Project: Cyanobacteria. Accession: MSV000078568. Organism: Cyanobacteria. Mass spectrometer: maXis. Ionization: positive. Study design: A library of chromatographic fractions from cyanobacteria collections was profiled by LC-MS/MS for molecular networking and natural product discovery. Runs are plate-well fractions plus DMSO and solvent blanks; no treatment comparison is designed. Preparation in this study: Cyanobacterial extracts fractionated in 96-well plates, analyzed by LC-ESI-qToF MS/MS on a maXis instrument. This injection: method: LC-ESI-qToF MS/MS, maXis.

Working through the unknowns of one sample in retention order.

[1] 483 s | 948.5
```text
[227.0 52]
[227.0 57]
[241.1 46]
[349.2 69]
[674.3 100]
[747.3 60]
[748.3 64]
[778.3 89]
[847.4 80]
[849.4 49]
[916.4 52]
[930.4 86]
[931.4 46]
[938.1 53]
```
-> Tentative composition C46H86Cl4N3O8+. This ion alone may not settle the call.

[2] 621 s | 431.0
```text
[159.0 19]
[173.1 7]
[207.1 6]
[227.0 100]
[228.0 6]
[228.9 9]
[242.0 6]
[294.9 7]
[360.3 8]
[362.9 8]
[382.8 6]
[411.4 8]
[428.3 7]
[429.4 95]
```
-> Likely inorganic or metal-containing ion. A better scan would help confirm this. Confidence 0.69.

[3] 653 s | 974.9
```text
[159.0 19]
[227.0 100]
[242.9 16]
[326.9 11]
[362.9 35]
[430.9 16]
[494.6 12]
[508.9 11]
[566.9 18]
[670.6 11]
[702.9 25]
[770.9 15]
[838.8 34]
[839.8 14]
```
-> Tentative composition C62H120NO6+.

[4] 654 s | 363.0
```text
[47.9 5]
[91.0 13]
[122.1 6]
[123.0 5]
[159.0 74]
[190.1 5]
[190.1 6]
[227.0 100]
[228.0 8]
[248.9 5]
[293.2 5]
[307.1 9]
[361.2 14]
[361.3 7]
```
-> Likely inorganic or metal-containing ion. Confidence 0.80.

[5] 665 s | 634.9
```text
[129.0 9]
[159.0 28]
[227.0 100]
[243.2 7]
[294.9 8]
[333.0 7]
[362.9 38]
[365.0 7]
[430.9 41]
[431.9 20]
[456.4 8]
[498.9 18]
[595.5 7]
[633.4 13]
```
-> Likely inorganic or metal-containing ion. A better scan would help confirm this. Confidence 0.61.

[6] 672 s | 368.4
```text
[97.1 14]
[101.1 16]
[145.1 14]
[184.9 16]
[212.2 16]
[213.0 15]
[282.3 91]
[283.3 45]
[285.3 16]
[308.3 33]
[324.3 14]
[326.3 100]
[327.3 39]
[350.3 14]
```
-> Tentative composition C24H50NO+. A better scan would help confirm this.

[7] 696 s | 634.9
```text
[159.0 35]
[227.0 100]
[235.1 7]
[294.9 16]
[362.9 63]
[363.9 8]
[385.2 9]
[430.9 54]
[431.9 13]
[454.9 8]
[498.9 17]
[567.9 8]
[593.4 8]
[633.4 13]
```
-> Likely inorganic or metal-containing ion. A better scan would help confirm this. Confidence 0.71.

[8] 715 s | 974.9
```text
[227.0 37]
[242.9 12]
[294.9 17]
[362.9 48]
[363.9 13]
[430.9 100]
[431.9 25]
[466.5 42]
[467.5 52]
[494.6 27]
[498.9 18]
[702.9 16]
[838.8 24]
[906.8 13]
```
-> Tentative composition C62H120NO6+.

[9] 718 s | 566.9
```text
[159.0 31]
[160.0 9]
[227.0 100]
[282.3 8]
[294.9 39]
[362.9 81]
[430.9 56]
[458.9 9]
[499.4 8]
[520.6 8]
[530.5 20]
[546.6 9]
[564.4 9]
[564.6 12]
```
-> Likely inorganic or metal-containing ion. Confidence 0.80.

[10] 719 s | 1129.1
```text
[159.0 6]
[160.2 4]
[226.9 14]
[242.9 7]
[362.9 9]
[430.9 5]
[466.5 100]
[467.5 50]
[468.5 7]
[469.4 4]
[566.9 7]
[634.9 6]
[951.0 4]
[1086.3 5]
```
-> Tentative composition C68H142N3O8+. This ion alone may not settle the call. Confidence 0.51.

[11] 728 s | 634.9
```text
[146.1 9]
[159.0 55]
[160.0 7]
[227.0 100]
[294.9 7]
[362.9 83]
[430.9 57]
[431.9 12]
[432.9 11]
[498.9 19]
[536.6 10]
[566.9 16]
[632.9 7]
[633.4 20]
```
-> Likely inorganic or metal-containing ion. A better scan would help confirm this. Confidence 0.63.

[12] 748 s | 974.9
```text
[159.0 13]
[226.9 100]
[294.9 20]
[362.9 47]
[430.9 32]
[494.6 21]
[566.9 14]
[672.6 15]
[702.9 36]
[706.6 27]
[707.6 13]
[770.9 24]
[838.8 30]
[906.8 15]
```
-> Tentative composition C62H120NO6+.

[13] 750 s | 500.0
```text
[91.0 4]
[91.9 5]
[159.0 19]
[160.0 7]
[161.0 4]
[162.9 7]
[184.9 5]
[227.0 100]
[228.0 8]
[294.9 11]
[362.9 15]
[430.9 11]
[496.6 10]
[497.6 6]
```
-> Likely inorganic or metal-containing ion. A better scan would help confirm this. Confidence 0.78.

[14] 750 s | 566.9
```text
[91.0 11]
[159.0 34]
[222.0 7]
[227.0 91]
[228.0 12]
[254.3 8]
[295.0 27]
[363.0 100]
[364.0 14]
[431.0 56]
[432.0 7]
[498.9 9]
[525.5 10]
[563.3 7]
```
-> Likely inorganic or metal-containing ion. A better scan would help confirm this. Confidence 0.68.
